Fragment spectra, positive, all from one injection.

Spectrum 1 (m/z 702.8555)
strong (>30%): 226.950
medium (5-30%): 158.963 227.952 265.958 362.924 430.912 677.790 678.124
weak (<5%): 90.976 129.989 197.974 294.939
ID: Reads as salt cluster ion (C7H14O21P2Na9+). (p = 0.82). It comes off at 645 s.

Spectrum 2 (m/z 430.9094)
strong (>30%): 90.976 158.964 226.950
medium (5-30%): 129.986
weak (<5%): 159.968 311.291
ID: Likely inorganic or metal-containing ion. (p = 0.80). It comes off at 667 s.

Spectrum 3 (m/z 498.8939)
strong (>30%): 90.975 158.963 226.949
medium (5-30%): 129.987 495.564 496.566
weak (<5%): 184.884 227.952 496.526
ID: Likely inorganic or metal-containing ion. (p = 0.80). It comes off at 648 s.

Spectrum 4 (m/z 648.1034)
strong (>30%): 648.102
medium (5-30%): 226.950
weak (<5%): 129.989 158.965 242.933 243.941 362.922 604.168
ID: Likely inorganic or metal-containing ion. (p = 0.80). It comes off at 656 s.

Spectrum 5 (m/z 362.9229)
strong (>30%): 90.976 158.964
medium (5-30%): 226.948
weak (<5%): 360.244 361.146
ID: Likely inorganic or metal-containing ion. (p = 0.80). It comes off at 669 s.

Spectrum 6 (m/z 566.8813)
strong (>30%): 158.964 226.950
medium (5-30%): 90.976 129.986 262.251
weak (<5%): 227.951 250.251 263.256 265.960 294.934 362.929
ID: Likely inorganic or metal-containing ion. (p = 0.80). It comes off at 655 s.

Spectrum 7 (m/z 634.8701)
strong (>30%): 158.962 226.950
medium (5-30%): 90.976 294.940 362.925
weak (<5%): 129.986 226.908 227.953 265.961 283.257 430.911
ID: Likely inorganic or metal-containing ion. (p = 0.80). It comes off at 659 s.

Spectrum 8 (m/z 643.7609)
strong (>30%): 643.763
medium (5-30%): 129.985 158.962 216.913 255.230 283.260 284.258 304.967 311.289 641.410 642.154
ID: Likely inorganic or metal-containing ion. A better scan would help confirm this. (p = 0.77). It comes off at 640 s.

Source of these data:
Sample origin: Mus musculus
MS platform: impact
Preparation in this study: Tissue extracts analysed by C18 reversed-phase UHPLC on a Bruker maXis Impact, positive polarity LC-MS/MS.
Run details: method: C18 RP-UHPLC positive maXis Impact; treatment: Trichomonas colonization; material: uterus
MassIVE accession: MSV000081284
